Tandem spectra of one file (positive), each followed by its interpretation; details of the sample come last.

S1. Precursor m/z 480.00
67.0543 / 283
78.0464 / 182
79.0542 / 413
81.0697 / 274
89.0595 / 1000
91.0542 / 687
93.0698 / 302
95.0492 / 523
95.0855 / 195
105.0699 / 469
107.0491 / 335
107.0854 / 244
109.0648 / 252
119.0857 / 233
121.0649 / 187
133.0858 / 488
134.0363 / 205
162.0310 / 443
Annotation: Likely inorganic or metal-containing ion. A better scan would help confirm this. RT = 480 s

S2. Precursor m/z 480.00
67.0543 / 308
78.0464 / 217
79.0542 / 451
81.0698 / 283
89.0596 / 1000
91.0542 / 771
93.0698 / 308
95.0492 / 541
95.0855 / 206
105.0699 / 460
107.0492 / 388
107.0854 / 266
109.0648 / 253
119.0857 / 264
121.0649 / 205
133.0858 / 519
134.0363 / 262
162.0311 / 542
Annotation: Likely inorganic or metal-containing ion. A better scan would help confirm this. RT = 481 s

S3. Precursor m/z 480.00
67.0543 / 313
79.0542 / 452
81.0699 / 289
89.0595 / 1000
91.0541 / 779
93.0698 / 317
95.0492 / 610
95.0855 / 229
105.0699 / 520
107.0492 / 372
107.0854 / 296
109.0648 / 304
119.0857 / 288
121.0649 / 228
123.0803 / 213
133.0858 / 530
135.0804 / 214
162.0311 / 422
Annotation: Likely inorganic or metal-containing ion. A better scan would help confirm this. RT = 479 s

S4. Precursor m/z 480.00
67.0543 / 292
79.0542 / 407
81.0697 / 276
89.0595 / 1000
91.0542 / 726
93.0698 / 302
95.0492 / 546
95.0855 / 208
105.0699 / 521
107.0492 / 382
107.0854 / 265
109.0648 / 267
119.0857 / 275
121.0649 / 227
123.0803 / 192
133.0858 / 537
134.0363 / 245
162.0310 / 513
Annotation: Likely inorganic or metal-containing ion. A better scan would help confirm this. RT = 480 s

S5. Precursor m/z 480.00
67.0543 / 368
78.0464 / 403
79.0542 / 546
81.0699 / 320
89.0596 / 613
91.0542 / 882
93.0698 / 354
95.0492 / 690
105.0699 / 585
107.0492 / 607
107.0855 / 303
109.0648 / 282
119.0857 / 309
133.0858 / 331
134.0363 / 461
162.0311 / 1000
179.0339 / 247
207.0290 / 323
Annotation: Likely inorganic or metal-containing ion. A better scan would help confirm this. RT = 482 s

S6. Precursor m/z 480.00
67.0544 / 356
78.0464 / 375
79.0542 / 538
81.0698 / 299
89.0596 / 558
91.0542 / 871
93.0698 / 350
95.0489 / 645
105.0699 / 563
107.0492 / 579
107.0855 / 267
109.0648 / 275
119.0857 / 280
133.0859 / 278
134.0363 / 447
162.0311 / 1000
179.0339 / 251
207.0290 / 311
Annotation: Likely inorganic or metal-containing ion. A better scan would help confirm this. RT = 482 s

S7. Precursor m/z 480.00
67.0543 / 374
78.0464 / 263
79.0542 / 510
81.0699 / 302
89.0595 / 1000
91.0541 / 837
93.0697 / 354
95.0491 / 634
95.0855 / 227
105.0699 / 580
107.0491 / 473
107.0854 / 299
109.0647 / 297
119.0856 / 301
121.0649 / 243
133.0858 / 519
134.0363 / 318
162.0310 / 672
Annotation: Likely inorganic or metal-containing ion. A better scan would help confirm this. RT = 481 s

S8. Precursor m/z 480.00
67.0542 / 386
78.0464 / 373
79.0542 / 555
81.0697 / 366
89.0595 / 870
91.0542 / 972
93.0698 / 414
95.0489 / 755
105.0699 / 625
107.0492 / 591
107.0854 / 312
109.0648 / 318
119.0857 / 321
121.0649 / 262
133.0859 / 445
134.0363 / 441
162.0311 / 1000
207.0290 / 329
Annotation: Likely inorganic or metal-containing ion. A better scan would help confirm this. RT = 482 s

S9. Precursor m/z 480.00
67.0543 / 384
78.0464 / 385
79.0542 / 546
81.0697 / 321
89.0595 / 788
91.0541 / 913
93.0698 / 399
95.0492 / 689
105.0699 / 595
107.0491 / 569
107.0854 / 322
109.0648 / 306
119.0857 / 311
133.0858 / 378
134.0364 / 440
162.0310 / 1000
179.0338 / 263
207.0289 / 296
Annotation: Likely inorganic or metal-containing ion. A better scan would help confirm this. RT = 482 s

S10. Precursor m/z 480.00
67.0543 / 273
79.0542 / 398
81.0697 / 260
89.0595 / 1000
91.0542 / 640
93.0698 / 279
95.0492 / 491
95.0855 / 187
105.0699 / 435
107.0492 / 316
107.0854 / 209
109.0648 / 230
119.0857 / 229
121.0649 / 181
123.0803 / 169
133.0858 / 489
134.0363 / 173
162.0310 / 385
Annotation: Likely inorganic or metal-containing ion. A better scan would help confirm this. RT = 479 s

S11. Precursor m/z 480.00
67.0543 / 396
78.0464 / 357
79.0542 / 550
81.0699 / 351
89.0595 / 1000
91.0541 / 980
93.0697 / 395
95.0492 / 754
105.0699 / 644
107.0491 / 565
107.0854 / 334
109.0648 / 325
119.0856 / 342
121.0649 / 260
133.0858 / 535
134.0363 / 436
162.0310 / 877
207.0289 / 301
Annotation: Likely inorganic or metal-containing ion. A better scan would help confirm this. RT = 481 s

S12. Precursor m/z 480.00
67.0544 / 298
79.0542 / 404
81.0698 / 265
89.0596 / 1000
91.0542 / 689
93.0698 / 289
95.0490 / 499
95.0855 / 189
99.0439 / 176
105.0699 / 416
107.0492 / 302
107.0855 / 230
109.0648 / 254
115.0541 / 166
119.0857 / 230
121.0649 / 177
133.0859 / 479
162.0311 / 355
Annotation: Likely inorganic or metal-containing ion. A better scan would help confirm this. RT = 479 s

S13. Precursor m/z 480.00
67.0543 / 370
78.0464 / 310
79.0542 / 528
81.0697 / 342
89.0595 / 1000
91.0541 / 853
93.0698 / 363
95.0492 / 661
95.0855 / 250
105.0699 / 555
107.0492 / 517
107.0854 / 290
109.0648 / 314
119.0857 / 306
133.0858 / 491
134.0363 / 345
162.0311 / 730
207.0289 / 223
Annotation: Likely inorganic or metal-containing ion. A better scan would help confirm this. RT = 481 s

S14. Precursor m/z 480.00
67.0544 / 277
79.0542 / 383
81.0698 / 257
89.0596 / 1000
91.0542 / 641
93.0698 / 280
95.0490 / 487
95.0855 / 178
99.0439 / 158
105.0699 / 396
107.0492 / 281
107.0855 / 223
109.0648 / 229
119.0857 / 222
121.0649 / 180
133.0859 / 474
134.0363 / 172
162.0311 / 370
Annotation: Likely inorganic or metal-containing ion. A better scan would help confirm this. RT = 480 s

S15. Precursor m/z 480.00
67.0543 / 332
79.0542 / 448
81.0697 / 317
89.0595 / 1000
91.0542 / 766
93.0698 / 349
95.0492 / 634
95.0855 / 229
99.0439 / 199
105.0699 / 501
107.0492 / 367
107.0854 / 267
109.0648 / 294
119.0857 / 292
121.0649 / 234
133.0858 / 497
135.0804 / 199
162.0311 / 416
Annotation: Likely inorganic or metal-containing ion. A better scan would help confirm this. RT = 479 s

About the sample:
Species named by the depositors: Water
Preparation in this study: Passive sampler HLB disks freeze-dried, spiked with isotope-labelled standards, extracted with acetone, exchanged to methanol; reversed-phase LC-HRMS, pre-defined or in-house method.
Material: river water passive sampler extract
Method: in-house method, reversed-phase LC-HRMS
